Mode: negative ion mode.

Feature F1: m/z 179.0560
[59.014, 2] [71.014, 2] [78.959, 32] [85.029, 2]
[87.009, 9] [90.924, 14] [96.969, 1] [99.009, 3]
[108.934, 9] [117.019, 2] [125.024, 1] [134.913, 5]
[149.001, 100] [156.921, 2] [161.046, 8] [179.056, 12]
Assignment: By mass alone: 161.046 C6H9O5-, 87.009 C3H3O3-. The spectrum may be mixed. RT 2.3 min. Collision energy 40.

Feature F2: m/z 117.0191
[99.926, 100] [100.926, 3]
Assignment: Ion formula C4H5O4-; adduct and structure open. The spectrum may be mixed. RT 2.4 min. Collision energy 40.

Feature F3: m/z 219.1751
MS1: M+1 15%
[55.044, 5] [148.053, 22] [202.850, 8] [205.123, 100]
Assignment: Tentative composition C15H23O-. Some main peaks are unassigned, so the spectrum may be mixed. RT 2.4 min. Collision energy 40.

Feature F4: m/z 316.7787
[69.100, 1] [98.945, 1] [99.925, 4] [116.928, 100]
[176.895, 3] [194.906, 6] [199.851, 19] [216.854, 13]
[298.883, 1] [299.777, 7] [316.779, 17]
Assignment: Reads as inorganic or metal-containing ion. Confidence 0.80. RT 2.4 min. Collision energy 40.

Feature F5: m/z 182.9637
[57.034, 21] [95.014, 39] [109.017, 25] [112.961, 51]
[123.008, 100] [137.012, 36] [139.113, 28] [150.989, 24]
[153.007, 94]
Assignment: No confident match or formula. The spectrum may be mixed. RT 2.4 min. Collision energy 40.

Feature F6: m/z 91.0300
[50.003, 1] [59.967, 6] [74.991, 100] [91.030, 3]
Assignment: Tentative composition C5H3N2-. Another ion of the same compound would help confirm this. Some main peaks are unassigned, so the spectrum may be mixed. The spectrum may be mixed. RT 2.5 min. Collision energy 40.

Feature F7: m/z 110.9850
[58.952, 5] [67.019, 5] [78.959, 100][O3P- loss of CH4O] [81.022, 4]
[83.050, 7] [110.985, 8][precursor]
Assignment: CH4O4P-; most likely CH5O4P as [M-H]-. No structure assigned. Confidence 0.77. RT 2.5 min. Collision energy 40.
Chance of each structure for CH5O4P [M-H]-: Methyl dihydrogen phosphate, COP(=O)(O)O: 0.21; (Hydroxymethyl)phosphonic acid, O=P(O)(O)CO: 0.05; not listed: 0.74

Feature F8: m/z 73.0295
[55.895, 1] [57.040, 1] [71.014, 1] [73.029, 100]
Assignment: C3H5O2-; most likely C3H6O2 as [M-H]-. No structure assigned. RT 2.5 min. Collision energy 40.

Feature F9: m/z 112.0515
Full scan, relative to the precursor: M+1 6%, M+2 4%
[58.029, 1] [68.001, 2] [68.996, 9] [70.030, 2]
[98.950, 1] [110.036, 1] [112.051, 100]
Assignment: Ion formula C4H6N3O-; adduct and structure open. RT 2.5 min. Collision energy 40.

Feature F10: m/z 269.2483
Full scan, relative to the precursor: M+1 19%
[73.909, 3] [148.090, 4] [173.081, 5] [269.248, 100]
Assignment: Ion formula C17H33O2-; adduct and structure open. RT 2.5 min. Collision energy 40.

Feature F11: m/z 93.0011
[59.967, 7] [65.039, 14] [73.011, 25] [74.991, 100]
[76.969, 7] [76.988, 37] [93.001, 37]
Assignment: Losses from the precursor: H2O to 74.991. The spectrum may be mixed. RT 2.5 min. Collision energy 40.

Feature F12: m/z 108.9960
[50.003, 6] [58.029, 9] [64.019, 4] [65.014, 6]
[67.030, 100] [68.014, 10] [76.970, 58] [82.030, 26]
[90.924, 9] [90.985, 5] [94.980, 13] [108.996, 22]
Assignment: Losses from the precursor: CH4O to 76.970. RT 2.6 min. Collision energy 40.

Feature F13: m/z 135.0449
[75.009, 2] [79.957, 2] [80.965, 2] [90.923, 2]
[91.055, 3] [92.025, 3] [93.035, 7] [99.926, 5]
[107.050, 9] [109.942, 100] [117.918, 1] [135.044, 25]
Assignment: C8H7O2-; most likely C8H8O2 as [M-H]-. No structure assigned. The spectrum may be mixed. RT 2.6 min. Collision energy 40.

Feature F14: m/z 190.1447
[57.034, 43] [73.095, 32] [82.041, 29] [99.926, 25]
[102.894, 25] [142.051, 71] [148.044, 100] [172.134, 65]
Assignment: Ion formula C9H20NO3-; adduct and structure open. Some main peaks are unassigned, so the spectrum may be mixed. RT 2.6 min. Collision energy 40.

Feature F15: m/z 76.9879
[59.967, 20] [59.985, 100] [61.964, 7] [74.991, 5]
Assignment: Tentative composition CHO4-. Confidence 0.57. The spectrum may be mixed. RT 2.6 min. Collision energy 40.

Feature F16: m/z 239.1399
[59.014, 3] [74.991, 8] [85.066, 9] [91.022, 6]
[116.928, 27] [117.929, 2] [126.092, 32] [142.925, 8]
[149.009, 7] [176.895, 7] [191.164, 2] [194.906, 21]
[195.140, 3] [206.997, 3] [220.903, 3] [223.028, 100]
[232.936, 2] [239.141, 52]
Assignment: By mass alone: 126.092 C7H12NO-, 85.066 C5H9O-. The spectrum may be mixed. RT 2.7 min. Collision energy 40.

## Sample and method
Mass spectrometer: Thermo Q Exactive HF-X Orbitrap
Preparation in this study: Tissue (10 mg) extracted in 80% methanol with heavy-labelled internal standards; HILIC ZIC-pHILIC pH 9; Q Exactive HF-X, positive/negative polarity switching, full MS; pooled QC injected regularly.
Sample metadata: run type: pooled QC; method: data-dependent MS/MS, negative mode; chromatography: HILIC; SeQuant ZIC- pHILIC (150 x 2.1mm,5um); material: Brain
Data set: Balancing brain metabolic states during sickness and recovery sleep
